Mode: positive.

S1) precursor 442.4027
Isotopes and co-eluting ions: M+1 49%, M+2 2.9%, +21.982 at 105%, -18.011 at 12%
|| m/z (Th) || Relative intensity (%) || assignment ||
|| 424.3923 || 100 || C30H50N+ ||
|| 45.0330 || 47 || C2H5O+ ||
|| 75.0259 || 33 ||  ||
|| 57.0699 || 32 || C4H9+ ||
|| 71.0841 || 32 || C5H11+ ||
|| 109.0999 || 27 || C8H13+ ||
|| 167.0343 || 22 ||  ||
|| 54.0395 || 22 ||  ||
|| 291.2271 || 21 ||  ||
|| 41.0379 || 21 || C3H5+ ||
|| 46.9950 || 20 ||  ||
|| 420.7872 || 19 ||  ||
|| 426.3987 || 18 ||  ||
|| 85.1002 || 17 || C6H13+ ||
Annotation: Tentative composition C30H52NO+. tR 14.9 min. CE 20.
Possible structures for C30H51NO [M+H]+ (probability): 0.30 CC(CCC1NC1(C)C)C1CCC2(C)C3=C(CCC12C)C1(C)CCC(O)C(C)(C)C1CC3; 0.70 other

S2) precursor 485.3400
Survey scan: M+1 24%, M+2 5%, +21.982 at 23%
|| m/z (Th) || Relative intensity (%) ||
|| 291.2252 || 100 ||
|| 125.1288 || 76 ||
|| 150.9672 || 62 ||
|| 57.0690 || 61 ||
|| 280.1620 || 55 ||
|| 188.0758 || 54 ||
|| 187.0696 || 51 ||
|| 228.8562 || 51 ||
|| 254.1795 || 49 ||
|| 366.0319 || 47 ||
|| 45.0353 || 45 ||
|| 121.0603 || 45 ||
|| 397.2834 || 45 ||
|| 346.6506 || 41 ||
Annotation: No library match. No formula scored well. Fragments with one fitting formula: 57.0690 C4H9+. tR 14.9 min. CE 20.

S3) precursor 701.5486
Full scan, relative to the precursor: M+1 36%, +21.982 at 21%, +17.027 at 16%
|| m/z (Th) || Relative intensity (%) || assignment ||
|| 184.0712 || 100 || C5H15NO4P+ ||
|| 701.5447 || 15 ||  ||
Annotation: Tentative composition C39H78N2O6P+. tR 14.9 min. CE 20.

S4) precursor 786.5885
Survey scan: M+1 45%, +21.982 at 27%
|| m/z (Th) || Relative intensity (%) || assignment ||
|| 184.0709 || 100 || C5H15NO4P+ ||
|| 786.5899 || 12 || precursor ||
|| 784.5736 || 10 ||  ||
|| 185.0747 || 9 ||  ||
Annotation: Tentative composition C44H85NO8P+. Likely class: Glycerophospholipids. A better scan would help confirm this. tR 14.9 min. CE 20.

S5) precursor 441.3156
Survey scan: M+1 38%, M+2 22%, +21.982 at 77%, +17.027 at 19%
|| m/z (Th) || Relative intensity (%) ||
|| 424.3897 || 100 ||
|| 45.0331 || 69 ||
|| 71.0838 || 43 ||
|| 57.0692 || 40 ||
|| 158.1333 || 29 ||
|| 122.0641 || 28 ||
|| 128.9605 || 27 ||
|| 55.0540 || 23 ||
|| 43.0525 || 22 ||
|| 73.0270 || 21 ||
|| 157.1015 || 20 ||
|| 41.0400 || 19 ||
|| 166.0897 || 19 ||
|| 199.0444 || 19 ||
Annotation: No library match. No formula scored well. Fragments with one fitting formula: 73.0270 C3H5O2+, 71.0838 C5H11+, 57.0692 C4H9+, 55.0540 C4H7+, 45.0331 C2H5O+, 43.0525 C3H7+, 41.0400 C3H5+. tR 14.9 min. CE 20.

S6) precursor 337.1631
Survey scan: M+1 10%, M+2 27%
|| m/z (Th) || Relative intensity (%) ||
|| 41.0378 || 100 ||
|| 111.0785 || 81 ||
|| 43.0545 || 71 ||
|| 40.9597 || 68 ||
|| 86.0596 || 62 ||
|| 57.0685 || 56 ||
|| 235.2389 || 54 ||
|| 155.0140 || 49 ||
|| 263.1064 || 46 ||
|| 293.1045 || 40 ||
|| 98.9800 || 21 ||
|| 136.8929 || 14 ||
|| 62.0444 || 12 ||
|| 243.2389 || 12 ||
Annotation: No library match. Tentative formulas, best first: C19H21N4O2+, score 0.16. Fragments with one fitting formula: 86.0596 C4H8NO+, 57.0685 C4H9+, 43.0545 C3H7+, 41.0378 C3H5+. tR 14.9 min. CE 20.

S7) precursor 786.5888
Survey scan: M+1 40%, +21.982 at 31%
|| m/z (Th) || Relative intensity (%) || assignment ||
|| 184.0710 || 100 || C5H15NO4P+ ||
|| 786.5886 || 12 || precursor ||
|| 784.5742 || 11 ||  ||
|| 185.0725 || 5 ||  ||
Annotation: The ion is C44H85NO8P+. Likely class: Glycerophospholipids. A better scan would help confirm this. tR 14.9 min. CE 20.

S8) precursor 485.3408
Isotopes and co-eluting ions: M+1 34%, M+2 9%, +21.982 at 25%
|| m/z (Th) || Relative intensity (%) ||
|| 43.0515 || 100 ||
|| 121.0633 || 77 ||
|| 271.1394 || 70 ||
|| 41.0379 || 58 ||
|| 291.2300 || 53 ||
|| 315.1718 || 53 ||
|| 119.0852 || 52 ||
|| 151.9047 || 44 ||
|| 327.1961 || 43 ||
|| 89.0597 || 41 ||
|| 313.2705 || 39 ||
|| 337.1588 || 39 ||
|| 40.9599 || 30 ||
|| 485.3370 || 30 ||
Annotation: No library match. No formula scored well. Fragments with one fitting formula: 89.0597 C4H9O2+, 41.0379 C3H5+. Commonly read as 89.0597 (polyethylene glycol unit), though other structures fit. tR 14.9 min. CE 20.

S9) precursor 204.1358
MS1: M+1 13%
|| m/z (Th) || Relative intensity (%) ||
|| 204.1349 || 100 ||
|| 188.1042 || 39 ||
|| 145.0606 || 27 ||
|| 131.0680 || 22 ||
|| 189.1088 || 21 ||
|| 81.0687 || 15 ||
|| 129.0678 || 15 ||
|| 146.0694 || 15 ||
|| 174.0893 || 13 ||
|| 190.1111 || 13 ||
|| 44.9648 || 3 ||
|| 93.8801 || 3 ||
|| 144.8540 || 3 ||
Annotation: The ion is C13H18NO+. A better scan would help confirm this. tR 15.0 min. CE 20.

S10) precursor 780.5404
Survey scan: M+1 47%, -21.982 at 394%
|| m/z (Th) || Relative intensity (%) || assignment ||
|| 780.5396 || 100 || precursor ||
|| 184.0709 || 53 ||  ||
|| 146.9801 || 47 || C2H5NaO4P+ ||
|| 575.4955 || 21 ||  ||
|| 597.4728 || 16 ||  ||
|| 598.4782 || 15 ||  ||
|| 57.0692 || 10 || C4H9+ ||
|| 576.4983 || 6 ||  ||
|| 721.4716 || 6 || C39H71NaO8P+ ||
|| 41.0382 || 4 || C3H5+ ||
|| 263.2364 || 4 || C18H31O+ ||
|| 124.9976 || 4 ||  ||
|| 578.5164 || 3 ||  ||
|| 239.2332 || 3 || C16H31O+ ||
Annotation: Tentative composition C42H80NNaO8P+. Likely class: Glycerophospholipids. tR 15.0 min. CE 20.

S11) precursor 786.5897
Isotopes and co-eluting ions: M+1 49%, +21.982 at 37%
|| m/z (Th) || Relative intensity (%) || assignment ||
|| 184.0709 || 100 || C5H15NO4P+ ||
|| 786.5886 || 16 || precursor ||
|| 784.5748 || 10 ||  ||
|| 124.9985 || 5 || C2H6O4P+ ||
Annotation: Tentative composition C44H85NO8P+. Likely class: Glycerophospholipids. A better scan would help confirm this. tR 15.0 min. CE 20.

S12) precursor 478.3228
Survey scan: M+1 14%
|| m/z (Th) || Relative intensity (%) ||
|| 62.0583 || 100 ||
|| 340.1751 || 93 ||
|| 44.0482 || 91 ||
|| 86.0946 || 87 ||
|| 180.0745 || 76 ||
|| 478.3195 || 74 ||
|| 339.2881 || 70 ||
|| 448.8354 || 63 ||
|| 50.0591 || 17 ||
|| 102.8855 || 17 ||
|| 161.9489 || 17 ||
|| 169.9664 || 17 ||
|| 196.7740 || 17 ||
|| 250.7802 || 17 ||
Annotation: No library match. No formula scored well. Fragments with one fitting formula: 86.0946 C5H12N+, 62.0583 C2H8NO+, 44.0482 C2H6N+. Commonly read as 86.0946 (leucine or isoleucine immonium), though other structures fit. tR 15.0 min. CE 20.

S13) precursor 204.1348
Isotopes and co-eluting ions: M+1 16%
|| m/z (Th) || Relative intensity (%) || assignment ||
|| 204.1358 || 100 || precursor ||
|| 189.1132 || 44 ||  ||
|| 85.0307 || 25 ||  ||
|| 105.0685 || 20 || C8H9+ ||
|| 131.0714 || 17 ||  ||
|| 131.0486 || 14 || C9H7O+ ||
|| 188.1029 || 14 ||  ||
|| 43.0165 || 12 || C2H3O+ ||
|| 131.9040 || 6 ||  ||
|| 132.9678 || 5 ||  ||
|| 56.8967 || 3 ||  ||
|| 79.9422 || 3 ||  ||
|| 87.0203 || 3 ||  ||
Annotation: Ion C13H18NO+, likely [M+H]+ of C13H17NO; structure open. A better scan would help confirm this. tR 15.0 min. CE 20.

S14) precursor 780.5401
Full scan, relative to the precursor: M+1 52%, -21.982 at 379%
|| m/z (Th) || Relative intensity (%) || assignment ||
|| 780.5402 || 100 || precursor ||
|| 146.9793 || 50 ||  ||
|| 184.0705 || 47 ||  ||
|| 597.4769 || 20 ||  ||
|| 575.4943 || 14 ||  ||
|| 721.4681 || 9 || C39H71NaO8P+ ||
|| 576.4954 || 9 ||  ||
|| 722.4689 || 6 || C38H70NNaO8P+ ||
|| 109.1012 || 6 || C8H13+ ||
|| 598.4852 || 5 ||  ||
|| 465.2286 || 5 ||  ||
|| 577.5064 || 5 ||  ||
|| 57.0700 || 5 || C4H9+ ||
|| 599.4841 || 4 ||  ||
Annotation: The ion is C42H80NNaO8P+. Likely class: Glycerophospholipids. tR 15.0 min. CE 20.

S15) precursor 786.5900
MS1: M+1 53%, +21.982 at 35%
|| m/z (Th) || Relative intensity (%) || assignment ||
|| 184.0709 || 100 || C5H15NO4P+ ||
|| 786.5887 || 16 || precursor ||
|| 784.5732 || 10 ||  ||
|| 185.0746 || 6 ||  ||
Annotation: Tentative composition C44H85NO8P+. A better scan would help confirm this. tR 15.0 min. CE 20.

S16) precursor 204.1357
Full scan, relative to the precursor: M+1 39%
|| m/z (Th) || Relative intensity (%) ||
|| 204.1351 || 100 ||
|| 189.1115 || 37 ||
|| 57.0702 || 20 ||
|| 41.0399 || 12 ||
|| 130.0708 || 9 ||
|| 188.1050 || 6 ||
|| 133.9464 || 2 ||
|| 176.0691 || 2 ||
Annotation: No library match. No formula scored well. Fragments with one fitting formula: 57.0702 C4H9+, 41.0399 C3H5+. tR 15.0 min. CE 20.

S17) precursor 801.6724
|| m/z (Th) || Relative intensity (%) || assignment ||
|| 184.0714 || 100 || C5H15NO4P+ ||
|| 185.0658 || 8 || C4H14N2O4P+ ||
|| 799.6560 || 8 ||  ||
|| 185.0752 || 8 ||  ||
|| 801.6726 || 7 || precursor ||
|| 575.4966 || 5 ||  ||
|| 721.4648 || 5 ||  ||
|| 661.6056 || 4 ||  ||
|| 104.1040 || 4 ||  ||
Annotation: Tentative composition C46H94N2O6P+. The spectrum may be mixed. tR 15.0 min. CE 20.

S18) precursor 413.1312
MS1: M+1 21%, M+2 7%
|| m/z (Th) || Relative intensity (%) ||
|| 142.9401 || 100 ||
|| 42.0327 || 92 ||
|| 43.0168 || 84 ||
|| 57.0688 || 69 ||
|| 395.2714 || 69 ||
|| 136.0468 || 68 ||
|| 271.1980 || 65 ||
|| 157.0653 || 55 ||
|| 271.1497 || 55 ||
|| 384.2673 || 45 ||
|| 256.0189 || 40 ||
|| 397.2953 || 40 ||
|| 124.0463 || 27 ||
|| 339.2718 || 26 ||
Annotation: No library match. No formula scored well. Fragments with one fitting formula: 57.0688 C4H9+, 43.0168 C2H3O+, 42.0327 C2H4N+. tR 15.0 min. CE 20.

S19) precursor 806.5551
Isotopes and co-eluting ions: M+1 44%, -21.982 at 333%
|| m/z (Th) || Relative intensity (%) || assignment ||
|| 806.5562 || 100 || precursor ||
|| 184.0715 || 98 || C5H15NO4P+ ||
|| 146.9797 || 83 ||  ||
|| 623.4918 || 27 ||  ||
|| 780.5327 || 22 ||  ||
|| 782.5557 || 20 ||  ||
|| 625.5103 || 19 ||  ||
|| 41.0388 || 18 || C3H5+ ||
|| 603.5260 || 17 ||  ||
|| 602.5115 || 15 || C38H68NO4+ ||
|| 241.9711 || 14 ||  ||
|| 604.5285 || 13 || C38H70NO4+ ||
|| 750.5002 || 13 || C42H73NO8P+ ||
|| 652.5859 || 12 ||  ||
Annotation: Tentatively the lipid PC 38:6 (C46H80NO8P, [M+H]+). A better scan would help confirm this. tR 15.0 min. CE 20.

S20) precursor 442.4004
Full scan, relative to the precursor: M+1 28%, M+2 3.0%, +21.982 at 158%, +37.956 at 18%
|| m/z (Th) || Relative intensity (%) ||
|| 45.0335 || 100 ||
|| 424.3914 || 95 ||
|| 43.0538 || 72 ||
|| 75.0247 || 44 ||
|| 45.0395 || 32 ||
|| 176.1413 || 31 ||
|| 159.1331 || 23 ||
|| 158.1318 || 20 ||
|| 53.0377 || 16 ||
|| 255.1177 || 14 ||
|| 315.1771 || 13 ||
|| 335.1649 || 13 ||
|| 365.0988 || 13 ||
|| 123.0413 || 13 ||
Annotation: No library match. Tentative formulas, best first: C30H52NO+, score 0.70. The first would be C30H51NO as [M+H]+. If C30H52NO+: peaks explained: 424.3914 C30H50N+, 176.1413 C12H18N+, 53.0377 C4H5+, 45.0335 C2H5O+, 43.0538 C3H7+. Mass differences fit H2O to 424.3914. tR 15.0 min. CE 20.

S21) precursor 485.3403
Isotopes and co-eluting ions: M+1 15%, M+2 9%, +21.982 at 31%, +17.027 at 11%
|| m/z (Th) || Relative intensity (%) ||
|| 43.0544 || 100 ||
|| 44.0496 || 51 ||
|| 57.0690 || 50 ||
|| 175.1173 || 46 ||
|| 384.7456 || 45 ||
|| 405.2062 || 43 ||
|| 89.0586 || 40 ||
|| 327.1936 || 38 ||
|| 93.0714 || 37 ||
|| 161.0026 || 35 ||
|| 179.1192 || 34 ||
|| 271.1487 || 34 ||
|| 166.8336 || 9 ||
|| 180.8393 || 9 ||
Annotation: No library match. No formula scored well. Fragments with one fitting formula: 89.0586 C4H9O2+, 57.0690 C4H9+, 44.0496 C2H6N+, 43.0544 C3H7+. Commonly read as 89.0586 (polyethylene glycol unit), though other structures fit. tR 15.0 min. CE 20.

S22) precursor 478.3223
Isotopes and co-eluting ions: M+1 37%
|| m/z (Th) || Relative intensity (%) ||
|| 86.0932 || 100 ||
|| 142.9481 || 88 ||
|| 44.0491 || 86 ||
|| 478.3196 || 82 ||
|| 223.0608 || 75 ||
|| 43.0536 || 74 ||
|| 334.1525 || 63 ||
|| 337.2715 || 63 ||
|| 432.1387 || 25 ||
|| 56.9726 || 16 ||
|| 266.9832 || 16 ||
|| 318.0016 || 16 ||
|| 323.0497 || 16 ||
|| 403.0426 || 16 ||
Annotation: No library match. No formula scored well. Fragments with one fitting formula: 44.0491 C2H6N+, 43.0536 C3H7+. tR 15.0 min. CE 20.

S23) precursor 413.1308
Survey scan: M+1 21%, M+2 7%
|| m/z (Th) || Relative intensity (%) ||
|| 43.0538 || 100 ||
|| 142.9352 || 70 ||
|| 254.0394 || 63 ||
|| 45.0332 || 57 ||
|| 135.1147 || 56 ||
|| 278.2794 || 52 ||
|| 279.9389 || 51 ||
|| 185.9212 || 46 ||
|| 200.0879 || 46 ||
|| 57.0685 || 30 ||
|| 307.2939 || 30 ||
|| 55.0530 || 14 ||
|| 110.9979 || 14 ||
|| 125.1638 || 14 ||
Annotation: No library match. No formula scored well. Fragments with one fitting formula: 57.0685 C4H9+, 55.0530 C4H7+, 45.0332 C2H5O+, 43.0538 C3H7+. tR 15.0 min. CE 20.

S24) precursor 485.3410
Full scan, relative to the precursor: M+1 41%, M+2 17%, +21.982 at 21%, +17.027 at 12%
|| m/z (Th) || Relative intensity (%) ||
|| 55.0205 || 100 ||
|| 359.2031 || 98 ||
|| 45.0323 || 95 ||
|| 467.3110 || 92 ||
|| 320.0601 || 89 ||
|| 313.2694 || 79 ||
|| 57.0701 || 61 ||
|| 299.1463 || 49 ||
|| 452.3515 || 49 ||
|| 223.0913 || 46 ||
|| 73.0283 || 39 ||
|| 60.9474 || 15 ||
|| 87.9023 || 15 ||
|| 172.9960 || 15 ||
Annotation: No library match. No formula scored well. Fragments with one fitting formula: 73.0283 C3H5O2+, 57.0701 C4H9+, 45.0323 C2H5O+. tR 15.0 min. CE 20.

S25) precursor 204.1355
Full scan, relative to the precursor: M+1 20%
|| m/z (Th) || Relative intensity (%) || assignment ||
|| 204.1362 || 100 || precursor ||
|| 188.1051 || 29 || C12H14NO+ ||
|| 43.0174 || 27 || C2H3O+ ||
|| 189.1109 || 20 ||  ||
|| 174.0872 || 17 ||  ||
|| 41.0370 || 11 || C3H5+ ||
|| 51.0221 || 9 || C4H3+ ||
|| 160.0723 || 9 ||  ||
|| 132.0742 || 8 ||  ||
|| 128.0604 || 6 ||  ||
|| 117.0682 || 5 || C9H9+ ||
|| 147.1011 || 5 ||  ||
|| 173.0839 || 5 ||  ||
|| 119.0842 || 3 || C9H11+ ||
Annotation: Ion C13H18NO+, likely [M+H]+ of C13H17NO; structure open. A better scan would help confirm this. tR 15.0 min. CE 20.

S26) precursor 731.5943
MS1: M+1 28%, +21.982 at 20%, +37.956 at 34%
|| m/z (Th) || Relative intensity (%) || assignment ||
|| 184.0703 || 100 || C5H15NO4P+ ||
|| 186.0738 || 13 ||  ||
|| 138.0535 || 10 || C7H8NO2+ ||
|| 167.0329 || 8 ||  ||
|| 731.5947 || 8 || precursor ||
|| 60.0796 || 7 || C3H10N+ ||
|| 166.0593 || 7 ||  ||
|| 185.0722 || 7 ||  ||
|| 227.1300 || 7 ||  ||
|| 392.2831 || 7 ||  ||
|| 590.5136 || 6 ||  ||
|| 282.2730 || 6 ||  ||
|| 650.6432 || 6 ||  ||
|| 140.0681 || 5 || C7H10NO2+ ||
Annotation: Tentative composition C41H84N2O6P+. tR 15.0 min. CE 20.

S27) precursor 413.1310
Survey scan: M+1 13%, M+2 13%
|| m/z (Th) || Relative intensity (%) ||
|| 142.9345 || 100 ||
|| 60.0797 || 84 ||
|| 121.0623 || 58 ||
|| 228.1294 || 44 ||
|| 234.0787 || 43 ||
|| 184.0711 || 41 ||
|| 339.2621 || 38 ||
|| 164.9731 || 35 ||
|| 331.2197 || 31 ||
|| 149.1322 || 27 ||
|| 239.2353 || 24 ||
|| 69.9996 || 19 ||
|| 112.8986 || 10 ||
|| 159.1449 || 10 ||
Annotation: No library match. No formula scored well. Fragments with one fitting formula: 149.1322 C11H17+, 60.0797 C3H10N+. tR 15.0 min. CE 20.

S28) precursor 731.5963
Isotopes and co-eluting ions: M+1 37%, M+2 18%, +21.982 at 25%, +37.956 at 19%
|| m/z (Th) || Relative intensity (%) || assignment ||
|| 184.0710 || 100 || C5H15NO4P+ ||
|| 731.5932 || 22 ||  ||
|| 185.0768 || 8 ||  ||
|| 729.5835 || 7 ||  ||
|| 156.0103 || 5 ||  ||
|| 151.1617 || 5 ||  ||
|| 131.0846 || 4 || C10H11+ ||
|| 124.9985 || 4 ||  ||
Annotation: The ion is C41H84N2O6P+. Likely class: Sphingolipids. A better scan would help confirm this. tR 15.0 min. CE 20.

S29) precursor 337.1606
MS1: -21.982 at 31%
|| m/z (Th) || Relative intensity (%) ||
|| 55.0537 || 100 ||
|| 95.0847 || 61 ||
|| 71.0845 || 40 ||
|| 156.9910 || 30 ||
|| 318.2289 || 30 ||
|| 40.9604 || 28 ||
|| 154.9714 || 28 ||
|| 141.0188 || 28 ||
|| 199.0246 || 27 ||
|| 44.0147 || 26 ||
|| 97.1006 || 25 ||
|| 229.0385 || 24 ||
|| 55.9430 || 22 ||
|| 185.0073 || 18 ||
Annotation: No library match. No formula scored well. Fragments with one fitting formula: 97.1006 C7H13+, 71.0845 C5H11+, 55.0537 C4H7+. tR 15.0 min. CE 20.

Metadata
Organism or sample type: Homo sapiens
Acquired on: Bruker TIMS tof MS
Preparation in this study: Urine centrifuged, passed through 10 kDa FASP membrane (filtrate and residue collected) or left untreated, water-diluted; reversed-phase C18 LC, Bruker timsTOF/QTOF, positive mode, auto-MS/MS.
Extract: FASP filtrate
Material: urine
This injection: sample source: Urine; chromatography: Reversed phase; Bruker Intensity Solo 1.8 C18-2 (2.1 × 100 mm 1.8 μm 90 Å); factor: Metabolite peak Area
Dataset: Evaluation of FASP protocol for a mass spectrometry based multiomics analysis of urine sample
